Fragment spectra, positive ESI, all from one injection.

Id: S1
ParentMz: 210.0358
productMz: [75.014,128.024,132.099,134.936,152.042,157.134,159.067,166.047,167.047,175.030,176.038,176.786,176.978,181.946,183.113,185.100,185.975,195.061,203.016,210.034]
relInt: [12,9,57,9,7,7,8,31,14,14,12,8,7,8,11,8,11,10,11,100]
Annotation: Ion formula probably C7H9NNaO5+. This ion alone may not settle the call. It comes off at 27 s.

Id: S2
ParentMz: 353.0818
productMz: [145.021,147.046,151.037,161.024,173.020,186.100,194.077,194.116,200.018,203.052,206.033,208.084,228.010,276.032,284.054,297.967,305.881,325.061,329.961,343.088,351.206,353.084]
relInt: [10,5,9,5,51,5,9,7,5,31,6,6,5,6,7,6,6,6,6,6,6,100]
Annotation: Ion formula probably C14H18NaO9+. This ion alone may not settle the call. (p = 0.73). It comes off at 31 s.
Annotated peaks: 353.084 C14H18NaO9+ (precursor) | 173.020 C8H6NaO3+ | 151.037 C8H7O3+

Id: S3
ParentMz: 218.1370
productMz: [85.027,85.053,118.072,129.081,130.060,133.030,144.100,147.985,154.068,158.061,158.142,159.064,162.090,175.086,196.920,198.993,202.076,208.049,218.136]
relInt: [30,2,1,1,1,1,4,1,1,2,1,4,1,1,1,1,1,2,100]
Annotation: Ion formula probably C10H20NO4+. (p = 0.86). It comes off at 32 s.
Annotated peaks: 218.136 C10H20NO4+ (precursor) | 159.064 C7H11O4+ (loss of C3H9N) | 144.100 C7H14NO2+ (loss of C3H6O2) | 85.027 C4H5O2+

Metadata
Sample origin: Citrus sinensis
MS platform: maXis 4G
Preparation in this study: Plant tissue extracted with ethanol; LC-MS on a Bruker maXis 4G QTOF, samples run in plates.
Study design: Citrus trees in groves affected by huanglongbing (HLB, citrus greening) were sampled for leaves, roots and budwood, and extracted with ethanol for untargeted metabolomics. The design compares tissues and disease ratings across rootstocks, scions and groves.
Genotype: rootstock: Cleopatra Mandarin
Strain: Temple
Hlb disease rating: 3
Material: Leaf
Project: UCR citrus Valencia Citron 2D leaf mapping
